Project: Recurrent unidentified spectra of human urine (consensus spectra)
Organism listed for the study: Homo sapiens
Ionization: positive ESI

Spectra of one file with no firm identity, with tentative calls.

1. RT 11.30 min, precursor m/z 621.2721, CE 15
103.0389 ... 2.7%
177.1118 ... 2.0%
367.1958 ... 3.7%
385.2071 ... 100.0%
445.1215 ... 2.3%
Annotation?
Ion formula probably C36H37N4O6+. This ion alone may not settle the call.

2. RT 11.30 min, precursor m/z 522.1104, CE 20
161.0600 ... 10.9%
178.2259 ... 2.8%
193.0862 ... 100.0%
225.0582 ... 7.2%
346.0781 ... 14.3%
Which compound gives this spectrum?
Precursor loses C6H8O6 to 346.0781. Ranked ion formulas (unconfirmed): C19H24NO16+ (93% of fragment height); C30H21NO6P+ (93% of fragment height); C20H28NO11S2+ (93% of fragment height).

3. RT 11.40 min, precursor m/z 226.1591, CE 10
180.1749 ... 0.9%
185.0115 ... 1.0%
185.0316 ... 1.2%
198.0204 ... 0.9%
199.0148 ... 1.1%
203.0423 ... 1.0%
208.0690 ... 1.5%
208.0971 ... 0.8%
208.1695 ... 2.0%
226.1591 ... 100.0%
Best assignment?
Ion formula C16H20N+; adduct and structure open. This scan alone may not settle the call.

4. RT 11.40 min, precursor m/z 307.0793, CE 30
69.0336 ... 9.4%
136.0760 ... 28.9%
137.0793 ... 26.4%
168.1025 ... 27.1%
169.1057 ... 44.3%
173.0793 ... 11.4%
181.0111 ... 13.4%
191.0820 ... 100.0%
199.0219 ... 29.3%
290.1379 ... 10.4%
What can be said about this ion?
Ion formula C13H16NaO7+; adduct and structure open. This scan alone may not settle the call. Some main peaks are unassigned, so the spectrum may be mixed.

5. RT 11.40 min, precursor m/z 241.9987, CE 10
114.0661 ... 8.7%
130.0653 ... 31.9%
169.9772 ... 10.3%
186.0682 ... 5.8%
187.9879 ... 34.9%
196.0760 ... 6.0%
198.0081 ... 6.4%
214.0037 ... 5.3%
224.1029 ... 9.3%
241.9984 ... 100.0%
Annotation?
Precursor loses CO to 214.0037, CO2 to 198.0081.

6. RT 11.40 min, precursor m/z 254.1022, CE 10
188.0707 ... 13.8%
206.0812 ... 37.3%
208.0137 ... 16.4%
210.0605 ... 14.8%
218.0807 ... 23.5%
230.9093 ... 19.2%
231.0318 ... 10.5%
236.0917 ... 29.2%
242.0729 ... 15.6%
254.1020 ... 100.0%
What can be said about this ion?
Ion formula probably C12H16NO5+.

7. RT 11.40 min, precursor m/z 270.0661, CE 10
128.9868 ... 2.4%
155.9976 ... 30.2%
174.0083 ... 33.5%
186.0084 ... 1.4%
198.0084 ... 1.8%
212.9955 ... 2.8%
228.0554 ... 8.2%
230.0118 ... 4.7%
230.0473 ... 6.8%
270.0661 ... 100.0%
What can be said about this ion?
Precursor loses C2H2O to 228.0554.

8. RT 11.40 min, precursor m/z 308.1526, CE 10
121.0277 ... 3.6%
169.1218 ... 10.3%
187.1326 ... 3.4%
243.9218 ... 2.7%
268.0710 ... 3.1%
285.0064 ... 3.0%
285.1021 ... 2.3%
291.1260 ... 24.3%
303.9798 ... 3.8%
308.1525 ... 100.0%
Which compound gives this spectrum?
Ion formula C13H26NO5S+; adduct and structure open. Class: Carboxylic acids and derivatives. This scan alone may not settle the call. (p = 0.98).
Fragment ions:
m/z 308.1525 C13H26NO5S+ (precursor)
m/z 291.1260 C13H23O5S+
m/z 187.1326 C10H19O3+
m/z 169.1218 C10H17O2+
m/z 121.0277 C7H5O2+

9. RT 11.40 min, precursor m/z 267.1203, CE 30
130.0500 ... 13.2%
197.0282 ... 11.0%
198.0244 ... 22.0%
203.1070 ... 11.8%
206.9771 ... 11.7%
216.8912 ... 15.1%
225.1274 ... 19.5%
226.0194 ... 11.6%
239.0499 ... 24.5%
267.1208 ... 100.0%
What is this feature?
Small ions: 130.0500 C5H8NO3+.

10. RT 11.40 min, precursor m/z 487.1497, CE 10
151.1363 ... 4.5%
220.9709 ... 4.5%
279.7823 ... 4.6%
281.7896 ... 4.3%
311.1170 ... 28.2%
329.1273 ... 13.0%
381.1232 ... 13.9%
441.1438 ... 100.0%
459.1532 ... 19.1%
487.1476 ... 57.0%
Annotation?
Precursor loses CH2O2 to 441.1438, C6H8O6 to 311.1170.

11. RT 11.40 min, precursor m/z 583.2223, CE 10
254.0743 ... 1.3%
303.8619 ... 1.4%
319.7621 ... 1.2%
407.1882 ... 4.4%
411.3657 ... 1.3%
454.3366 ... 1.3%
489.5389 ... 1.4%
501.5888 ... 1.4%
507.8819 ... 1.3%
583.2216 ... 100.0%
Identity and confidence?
Ion formula C22H40NaO16+; adduct and structure open. This ion alone may not settle the call.

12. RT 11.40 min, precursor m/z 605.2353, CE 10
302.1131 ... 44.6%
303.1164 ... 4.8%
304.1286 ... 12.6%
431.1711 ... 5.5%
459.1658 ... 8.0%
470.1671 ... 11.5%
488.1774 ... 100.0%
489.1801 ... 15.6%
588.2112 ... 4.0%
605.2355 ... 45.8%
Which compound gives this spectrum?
Not annotated.

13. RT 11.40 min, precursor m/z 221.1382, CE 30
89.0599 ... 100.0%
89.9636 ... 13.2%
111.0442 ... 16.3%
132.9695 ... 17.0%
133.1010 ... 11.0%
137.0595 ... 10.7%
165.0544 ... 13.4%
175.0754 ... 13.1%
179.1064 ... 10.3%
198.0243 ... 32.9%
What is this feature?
C10H21O5+; most likely C10H20O5 as [M+H]+. No structure assigned. This scan alone may not settle the call. (p = 0.90).
Fragment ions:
m/z 137.0595 C8H9O2+
m/z 111.0442 C6H7O2+
m/z 89.0599 C4H9O2+
Candidates, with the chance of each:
15-Crown-5, C1COCCOCCOCCOCCO1 as [M+H]+ 45%
pentaethylene glycol, OCCOCCOCCOCCOCCO as [M+H-H2O]+ 12%
none of these 43%

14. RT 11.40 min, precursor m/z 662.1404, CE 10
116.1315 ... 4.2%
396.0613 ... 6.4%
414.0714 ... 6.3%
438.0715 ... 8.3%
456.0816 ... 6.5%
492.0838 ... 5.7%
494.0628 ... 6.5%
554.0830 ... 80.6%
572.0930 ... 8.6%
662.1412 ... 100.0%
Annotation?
Ranked ion formulas (unconfirmed): C31H30NNaO12P+ (69% of fragment height).

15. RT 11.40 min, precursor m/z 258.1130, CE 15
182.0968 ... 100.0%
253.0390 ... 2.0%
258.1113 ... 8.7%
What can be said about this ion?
C15H16NO3+; most likely C15H15NO3 as [M+H]+. No structure assigned. (p = 0.85).
Fragment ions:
m/z 258.1113 C15H16NO3+ (precursor)
m/z 182.0968 C13H12N+

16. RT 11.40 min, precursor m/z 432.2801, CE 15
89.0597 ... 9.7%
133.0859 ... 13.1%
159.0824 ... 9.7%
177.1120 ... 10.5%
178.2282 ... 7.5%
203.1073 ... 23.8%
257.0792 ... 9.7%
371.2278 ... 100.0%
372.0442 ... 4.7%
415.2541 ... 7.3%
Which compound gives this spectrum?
Small ions: 133.0859 C6H13O3+, 89.0597 C4H9O2+.

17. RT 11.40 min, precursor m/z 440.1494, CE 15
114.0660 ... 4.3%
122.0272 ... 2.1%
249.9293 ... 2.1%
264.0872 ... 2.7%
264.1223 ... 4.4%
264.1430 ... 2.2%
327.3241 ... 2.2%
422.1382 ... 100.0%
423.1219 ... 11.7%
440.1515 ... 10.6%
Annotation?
Precursor loses NH3 to 423.1219, H2O to 422.1382. Ranked ion formulas (unconfirmed): C19H26N3O7S+ (55% of fragment height). Top candidate: [M+H]+ of C19H25N3O7S. Under C19H26N3O7S+: fragments: 423.1219 C19H23N2O7S+, 422.1382 C19H24N3O6S+, 114.0660 C4H8N3O+.

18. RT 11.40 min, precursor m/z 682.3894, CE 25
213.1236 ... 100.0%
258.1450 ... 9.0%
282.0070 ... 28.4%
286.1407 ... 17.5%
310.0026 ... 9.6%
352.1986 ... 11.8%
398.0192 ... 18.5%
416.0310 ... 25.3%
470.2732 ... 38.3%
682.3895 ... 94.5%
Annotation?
C30H52N9O9+; most likely C30H51N9O9 as [M+H]+. No structure assigned. This scan alone may not settle the call. (p = 0.82).
Fragment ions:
m/z 682.3895 C30H52N9O9+ (precursor)
m/z 470.2732 C20H36N7O6+
m/z 352.1986 C16H26N5O4+
m/z 258.1450 C11H20N3O4+
m/z 213.1236 C10H17N2O3+

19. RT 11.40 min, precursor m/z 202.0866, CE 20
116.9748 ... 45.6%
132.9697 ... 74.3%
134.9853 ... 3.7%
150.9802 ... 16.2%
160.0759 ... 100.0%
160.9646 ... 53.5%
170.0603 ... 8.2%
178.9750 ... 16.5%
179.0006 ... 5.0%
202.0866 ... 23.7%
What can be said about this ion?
Ion formula probably C12H12NO2+. Some main peaks are unassigned, so the spectrum may be mixed.

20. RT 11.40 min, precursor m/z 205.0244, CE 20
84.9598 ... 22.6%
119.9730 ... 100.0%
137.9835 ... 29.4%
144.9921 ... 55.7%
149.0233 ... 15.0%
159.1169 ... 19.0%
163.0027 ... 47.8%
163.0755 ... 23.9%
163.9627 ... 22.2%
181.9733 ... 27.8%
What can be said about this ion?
Small ions: 149.0233 C8H5O3+. Commonly read as 149.0233 (phthalate), though other structures fit.

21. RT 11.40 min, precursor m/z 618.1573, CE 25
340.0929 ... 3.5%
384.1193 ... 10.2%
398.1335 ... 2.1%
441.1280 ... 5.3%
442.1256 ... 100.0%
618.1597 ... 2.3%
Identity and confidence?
Precursor loses C6H8O6 to 442.1256. Ranked ion formulas (unconfirmed): C27H28N3O14+ (82% of fragment height). Top candidate: [M+H]+ of C27H27N3O14. Under C27H28N3O14+: assigned ions: 442.1256 C21H20N3O8+, 384.1193 C19H18N3O6+.

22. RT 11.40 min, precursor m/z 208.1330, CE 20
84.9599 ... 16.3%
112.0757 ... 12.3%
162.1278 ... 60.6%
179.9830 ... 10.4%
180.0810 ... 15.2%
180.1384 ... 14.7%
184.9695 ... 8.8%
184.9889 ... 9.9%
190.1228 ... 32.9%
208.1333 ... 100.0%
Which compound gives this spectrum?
Ion formula probably C12H18NO2+. (p = 0.85).
Fragment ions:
m/z 208.1333 C12H18NO2+ (precursor)
m/z 190.1228 C12H16NO+
m/z 180.1384 C11H18NO+
m/z 162.1278 C11H16N+
m/z 112.0757 C6H10NO+

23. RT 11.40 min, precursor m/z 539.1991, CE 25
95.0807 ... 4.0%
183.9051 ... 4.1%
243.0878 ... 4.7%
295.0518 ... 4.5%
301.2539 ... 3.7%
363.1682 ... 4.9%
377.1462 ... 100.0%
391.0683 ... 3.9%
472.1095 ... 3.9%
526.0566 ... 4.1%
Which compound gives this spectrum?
Precursor loses C6H10O5 to 377.1462. Ranked ion formulas (unconfirmed): C23H31N4O11+ (58% of fragment height).

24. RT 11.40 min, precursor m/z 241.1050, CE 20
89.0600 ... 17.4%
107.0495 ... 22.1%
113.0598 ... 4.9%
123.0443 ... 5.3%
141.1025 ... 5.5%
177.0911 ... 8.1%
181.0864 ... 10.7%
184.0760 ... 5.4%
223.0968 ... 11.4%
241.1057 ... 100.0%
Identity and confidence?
Small ions: 113.0598 C6H9O2+, 89.0600 C4H9O2+. Commonly read as 89.0600 (polyethylene glycol unit), though other structures fit.

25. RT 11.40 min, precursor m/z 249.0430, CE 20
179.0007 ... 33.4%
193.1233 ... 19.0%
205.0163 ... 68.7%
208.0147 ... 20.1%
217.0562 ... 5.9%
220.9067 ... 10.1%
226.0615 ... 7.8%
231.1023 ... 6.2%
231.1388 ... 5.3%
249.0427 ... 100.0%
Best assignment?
Ranked ion formulas (unconfirmed): C9H13O6S+ (31% of fragment height).

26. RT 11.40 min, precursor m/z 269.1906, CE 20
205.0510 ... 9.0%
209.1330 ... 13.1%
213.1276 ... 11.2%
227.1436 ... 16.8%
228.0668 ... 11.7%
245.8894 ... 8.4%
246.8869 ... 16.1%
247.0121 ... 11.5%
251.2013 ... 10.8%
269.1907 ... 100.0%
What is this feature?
Ion formula probably C19H25O+. (p = 0.78).
Fragment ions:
m/z 269.1907 C19H25O+ (precursor)
m/z 227.1436 C16H19O+
m/z 213.1276 C15H17O+
m/z 209.1330 C16H17+

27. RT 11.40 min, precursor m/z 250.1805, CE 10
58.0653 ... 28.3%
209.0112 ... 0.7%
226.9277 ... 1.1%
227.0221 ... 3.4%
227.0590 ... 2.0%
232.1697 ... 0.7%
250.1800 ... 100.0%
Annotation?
Likely N,O-Desmethyltramadol, CN(C)CC1CCCCC1(O)c1cccc(O)c1 (C15H23NO2, [M+H]+). (p = 0.73).
Fragment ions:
m/z 250.1800 C15H24NO2+ (precursor)
m/z 58.0653 C3H8N+ dimethyliminium
Candidates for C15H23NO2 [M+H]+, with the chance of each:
N,O-Desmethyltramadol, CN(C)CC1CCCCC1(O)c1cccc(O)c1 73%
COc1cccc(C2(O)CCCC2CN(C)C)c1 5%
none of these 22%

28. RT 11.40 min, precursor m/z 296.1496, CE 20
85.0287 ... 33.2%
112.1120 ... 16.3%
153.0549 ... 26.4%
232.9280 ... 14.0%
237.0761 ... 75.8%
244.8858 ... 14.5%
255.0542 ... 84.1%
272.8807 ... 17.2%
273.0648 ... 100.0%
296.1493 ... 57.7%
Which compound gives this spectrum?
Ion formula C15H22NO5+; adduct and structure open. Some main peaks are unassigned, so the spectrum may be mixed.

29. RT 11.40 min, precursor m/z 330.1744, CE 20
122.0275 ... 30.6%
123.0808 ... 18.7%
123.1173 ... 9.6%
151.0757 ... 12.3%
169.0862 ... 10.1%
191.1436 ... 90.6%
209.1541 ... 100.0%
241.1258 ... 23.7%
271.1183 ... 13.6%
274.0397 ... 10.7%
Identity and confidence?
Ion formula probably C16H28NO4S+. (p = 0.65).
Fragment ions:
m/z 241.1258 C13H21O2S+
m/z 209.1541 C13H21O2+
m/z 191.1436 C13H19O+
m/z 169.0862 C9H13O3+
m/z 151.0757 C9H11O2+
m/z 123.1173 C9H15+
m/z 123.0808 C8H11O+
m/z 122.0275 C3H8NO2S+

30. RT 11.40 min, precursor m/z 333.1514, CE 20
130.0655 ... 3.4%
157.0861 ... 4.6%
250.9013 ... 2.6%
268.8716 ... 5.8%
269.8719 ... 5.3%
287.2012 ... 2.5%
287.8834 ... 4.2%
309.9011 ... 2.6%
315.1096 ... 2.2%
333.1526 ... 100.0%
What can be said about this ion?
Small ions: 157.0861 C8H13O3+, 130.0655 C9H8N+. Commonly read as 130.0655 (indole methylene), though other structures fit.

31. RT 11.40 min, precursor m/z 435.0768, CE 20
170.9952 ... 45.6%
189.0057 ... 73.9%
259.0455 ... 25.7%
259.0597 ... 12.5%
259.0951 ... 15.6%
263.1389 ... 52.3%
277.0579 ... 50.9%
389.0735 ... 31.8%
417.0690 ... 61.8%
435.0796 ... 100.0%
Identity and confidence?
Precursor loses C6H8O6 to 259.0455.

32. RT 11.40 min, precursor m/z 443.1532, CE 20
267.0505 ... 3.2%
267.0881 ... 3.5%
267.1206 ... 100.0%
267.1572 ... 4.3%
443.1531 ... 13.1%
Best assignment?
C18H28NaO11+; most likely C18H28O11 as [M+Na]+. No structure assigned. (p = 0.72).
Fragment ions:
m/z 443.1531 C18H28NaO11+ (precursor)
m/z 267.1572 C13H24NaO4+
m/z 267.1206 C12H20NaO5+

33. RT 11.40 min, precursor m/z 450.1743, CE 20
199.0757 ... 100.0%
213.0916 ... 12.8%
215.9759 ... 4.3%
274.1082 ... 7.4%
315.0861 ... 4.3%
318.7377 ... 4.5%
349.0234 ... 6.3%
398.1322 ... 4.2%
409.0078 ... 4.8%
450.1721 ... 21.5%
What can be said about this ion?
Ranked ion formulas (unconfirmed): C20H29NNaO9+ (49% of fragment height).

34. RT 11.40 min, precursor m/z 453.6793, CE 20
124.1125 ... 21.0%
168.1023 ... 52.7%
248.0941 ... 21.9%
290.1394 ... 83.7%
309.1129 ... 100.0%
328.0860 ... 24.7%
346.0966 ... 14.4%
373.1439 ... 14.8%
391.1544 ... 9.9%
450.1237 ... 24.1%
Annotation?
Small ions: 168.1023 C9H14NO2+, 124.1125 C8H14N+.
